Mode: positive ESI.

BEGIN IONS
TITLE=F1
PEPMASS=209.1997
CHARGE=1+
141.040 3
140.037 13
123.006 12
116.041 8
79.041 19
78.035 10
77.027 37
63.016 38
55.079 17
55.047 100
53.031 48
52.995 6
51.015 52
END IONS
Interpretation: Best ion formula, uncertain: C13H25N2+. A better scan would help confirm this. Much of the strong signal is not assigned to this ion. Observed at 1.6 min.

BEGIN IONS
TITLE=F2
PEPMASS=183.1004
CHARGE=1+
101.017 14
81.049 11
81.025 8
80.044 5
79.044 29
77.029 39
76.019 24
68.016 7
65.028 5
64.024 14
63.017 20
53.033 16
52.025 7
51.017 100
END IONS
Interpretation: The ion is C10H15O3+. A better scan would help confirm this. Much of the strong signal is not assigned to this ion. Observed at 1.6 min.

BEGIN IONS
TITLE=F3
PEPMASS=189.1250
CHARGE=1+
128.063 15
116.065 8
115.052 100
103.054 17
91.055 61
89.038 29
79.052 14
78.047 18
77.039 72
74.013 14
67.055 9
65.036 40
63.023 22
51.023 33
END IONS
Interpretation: Low-mass fragments fit 67.055 C5H7+, 51.023 C4H3+. Observed at 1.7 min.

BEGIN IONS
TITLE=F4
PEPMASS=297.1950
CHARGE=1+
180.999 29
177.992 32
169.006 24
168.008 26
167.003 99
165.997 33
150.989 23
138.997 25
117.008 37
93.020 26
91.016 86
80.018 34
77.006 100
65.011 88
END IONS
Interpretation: The ion is C19H25N2O+. A better scan would help confirm this. Much of the strong signal is not assigned to this ion. Observed at 1.7 min.

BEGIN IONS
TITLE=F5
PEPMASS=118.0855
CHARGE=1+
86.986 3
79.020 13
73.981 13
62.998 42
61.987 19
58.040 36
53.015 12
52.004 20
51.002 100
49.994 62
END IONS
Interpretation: Best ion formula, uncertain: C5H12NO2+. A better scan would help confirm this. Much of the strong signal is not assigned to this ion. Observed at 1.7 min.

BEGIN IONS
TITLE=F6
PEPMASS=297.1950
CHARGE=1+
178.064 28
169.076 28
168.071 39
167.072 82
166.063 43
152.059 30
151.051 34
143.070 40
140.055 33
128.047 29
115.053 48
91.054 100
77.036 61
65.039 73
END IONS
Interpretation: The ion is C19H25N2O+. A better scan would help confirm this. Much of the strong signal is not assigned to this ion. Observed at 1.7 min.

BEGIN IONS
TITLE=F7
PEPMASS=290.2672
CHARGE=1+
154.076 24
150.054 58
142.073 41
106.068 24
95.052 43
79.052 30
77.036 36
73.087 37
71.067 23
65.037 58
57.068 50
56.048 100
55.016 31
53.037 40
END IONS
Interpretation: Likely formula C16H35NO3 ([M+H]+, ion C16H36NO3+). A better scan would help confirm this. Estimated probability 0.82. Observed at 1.7 min.
Ranked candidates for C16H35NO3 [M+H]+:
- 2-[decyl-[2-(2-hydroxyethoxy)ethyl]amino]ethanol, CCCCCCCCCCN(CCO)CCOCCO 39%
- 2-[2-decoxyethyl(2-hydroxyethyl)amino]ethanol, CCCCCCCCCCOCCN(CCO)CCO 27%
- none of these 34%

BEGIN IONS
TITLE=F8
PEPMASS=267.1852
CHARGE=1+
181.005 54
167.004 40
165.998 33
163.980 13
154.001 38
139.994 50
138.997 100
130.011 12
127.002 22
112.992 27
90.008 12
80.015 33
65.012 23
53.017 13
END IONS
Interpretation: Best ion formula, uncertain: C18H23N2+. A better scan would help confirm this. Much of the strong signal is not assigned to this ion. Observed at 1.7 min.

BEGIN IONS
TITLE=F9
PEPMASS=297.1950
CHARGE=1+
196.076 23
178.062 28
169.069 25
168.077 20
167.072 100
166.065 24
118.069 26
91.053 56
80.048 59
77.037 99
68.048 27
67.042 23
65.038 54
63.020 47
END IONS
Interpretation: Best ion formula, uncertain: C19H25N2O+. Estimated probability 0.60. Observed at 1.7 min.
Ranked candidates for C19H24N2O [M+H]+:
- (2-Methoxy-benzyl)-(2-phenyl-piperidin-3-yl)-amine, COc1ccccc1CNC1CCCNC1c1ccccc1 15%
- none of these 85%

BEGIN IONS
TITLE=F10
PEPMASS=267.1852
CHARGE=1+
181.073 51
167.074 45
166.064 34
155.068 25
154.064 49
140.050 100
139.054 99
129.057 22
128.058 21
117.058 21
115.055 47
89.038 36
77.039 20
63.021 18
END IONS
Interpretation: Likely calcium adduct ion: CaC14H29NO+. Estimated probability 0.55. Observed at 1.8 min.

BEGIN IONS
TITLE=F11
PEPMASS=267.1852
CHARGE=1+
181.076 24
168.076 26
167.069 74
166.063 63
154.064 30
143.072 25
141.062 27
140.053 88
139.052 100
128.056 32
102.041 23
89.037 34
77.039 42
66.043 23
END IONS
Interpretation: Likely calcium adduct ion: CaC14H29NO+. Estimated probability 0.55. Observed at 1.8 min.

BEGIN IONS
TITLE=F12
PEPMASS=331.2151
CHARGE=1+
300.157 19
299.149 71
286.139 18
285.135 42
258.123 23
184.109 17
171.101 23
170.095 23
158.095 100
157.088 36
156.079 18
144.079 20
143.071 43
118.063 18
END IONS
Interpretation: Tentatively CN1C(=CC2=[N+](C)c3ccccc3C2(C)C)C(C)(C)c2ccccc21 (C23H27N2, [M]+). Much of the strong signal is not assigned to this ion. Observed at 1.8 min.

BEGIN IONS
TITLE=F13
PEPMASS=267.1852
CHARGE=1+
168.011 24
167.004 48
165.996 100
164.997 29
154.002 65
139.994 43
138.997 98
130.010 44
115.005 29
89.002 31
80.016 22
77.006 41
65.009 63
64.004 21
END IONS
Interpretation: Best ion formula, uncertain: C18H23N2+. A better scan would help confirm this. Much of the strong signal is not assigned to this ion. Observed at 1.8 min.

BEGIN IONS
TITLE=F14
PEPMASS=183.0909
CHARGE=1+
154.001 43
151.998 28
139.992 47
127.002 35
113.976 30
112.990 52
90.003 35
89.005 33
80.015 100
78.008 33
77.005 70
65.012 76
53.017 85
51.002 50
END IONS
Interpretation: The ion is C12H11N2+. A better scan would help confirm this. Much of the strong signal is not assigned to this ion. Observed at 1.8 min.

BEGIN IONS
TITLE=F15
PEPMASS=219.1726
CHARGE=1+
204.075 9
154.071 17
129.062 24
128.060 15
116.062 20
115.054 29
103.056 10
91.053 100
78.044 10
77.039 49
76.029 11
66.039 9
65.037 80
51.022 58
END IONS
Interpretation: Likely formula C15H22O ([M+H]+, ion C15H23O+). Estimated probability 0.83. Observed at 1.8 min.

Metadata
Organism: Antarctic bacteria
Acquired on: Agilent QTOF
Study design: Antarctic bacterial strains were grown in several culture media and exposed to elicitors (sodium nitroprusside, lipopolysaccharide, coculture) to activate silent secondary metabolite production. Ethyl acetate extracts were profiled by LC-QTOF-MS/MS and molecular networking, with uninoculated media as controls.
Sample: medium: CGA
Data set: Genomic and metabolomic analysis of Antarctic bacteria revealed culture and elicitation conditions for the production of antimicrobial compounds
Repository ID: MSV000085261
